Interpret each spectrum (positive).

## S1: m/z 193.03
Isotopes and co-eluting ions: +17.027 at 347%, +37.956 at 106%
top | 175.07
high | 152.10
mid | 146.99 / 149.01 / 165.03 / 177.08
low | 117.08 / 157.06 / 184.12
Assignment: Ion formula probably C6H9O7+. This scan alone may not settle the call. Observed at 10.3 min. CE 35.

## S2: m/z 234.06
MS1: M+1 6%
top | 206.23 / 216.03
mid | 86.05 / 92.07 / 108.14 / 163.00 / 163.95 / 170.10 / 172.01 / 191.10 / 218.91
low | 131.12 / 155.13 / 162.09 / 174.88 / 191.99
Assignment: Ion formula probably C8H12NO7+. Another ion of the same compound would help confirm this. Observed at 10.2 min. CE 35.

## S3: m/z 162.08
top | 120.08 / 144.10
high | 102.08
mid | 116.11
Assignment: Ion formula probably C6H12NO4+. Observed at 10.6 min. CE 35.

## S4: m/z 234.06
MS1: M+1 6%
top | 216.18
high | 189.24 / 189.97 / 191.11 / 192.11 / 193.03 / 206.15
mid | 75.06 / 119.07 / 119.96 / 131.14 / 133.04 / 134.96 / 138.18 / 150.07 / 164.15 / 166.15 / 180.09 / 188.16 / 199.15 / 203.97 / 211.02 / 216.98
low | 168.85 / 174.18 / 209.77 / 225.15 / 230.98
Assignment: Ion formula probably C8H12NO7+. Another ion of the same compound would help confirm this. Observed at 10.2 min. CE 35.

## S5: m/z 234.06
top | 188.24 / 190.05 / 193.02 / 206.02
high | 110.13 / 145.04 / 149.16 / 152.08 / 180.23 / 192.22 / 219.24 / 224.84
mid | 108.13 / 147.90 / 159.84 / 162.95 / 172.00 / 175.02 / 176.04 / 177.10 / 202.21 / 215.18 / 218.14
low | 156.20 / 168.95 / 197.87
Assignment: Ion formula probably C8H12NO7+. Another ion of the same compound would help confirm this. Observed at 10.3 min. CE 35.

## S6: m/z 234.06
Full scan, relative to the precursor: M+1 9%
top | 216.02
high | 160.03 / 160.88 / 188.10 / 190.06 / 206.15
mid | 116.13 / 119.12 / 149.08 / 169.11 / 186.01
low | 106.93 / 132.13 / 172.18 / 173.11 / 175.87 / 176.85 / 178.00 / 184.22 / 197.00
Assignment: Ion formula probably C8H12NO7+. Another ion of the same compound would help confirm this. Observed at 10.2 min. CE 35.

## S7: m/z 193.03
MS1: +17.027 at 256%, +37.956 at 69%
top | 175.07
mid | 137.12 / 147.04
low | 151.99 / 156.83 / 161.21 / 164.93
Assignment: Ion formula probably C6H9O7+. This scan alone may not settle the call. Observed at 10.2 min. CE 35.

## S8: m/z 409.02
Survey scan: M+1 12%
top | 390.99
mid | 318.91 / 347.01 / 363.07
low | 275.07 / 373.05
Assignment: Reads as inorganic or metal-containing ion. This scan alone may not settle the call. Observed at 10.3 min. CE 35.

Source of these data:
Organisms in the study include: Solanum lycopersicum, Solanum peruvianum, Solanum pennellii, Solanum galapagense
Instrument: LTQ-FT (Thermo Fisher Scientific)
Sample: organism: Solanum peruvianum; tissue: fruit; cultivar: LA0372
Dataset: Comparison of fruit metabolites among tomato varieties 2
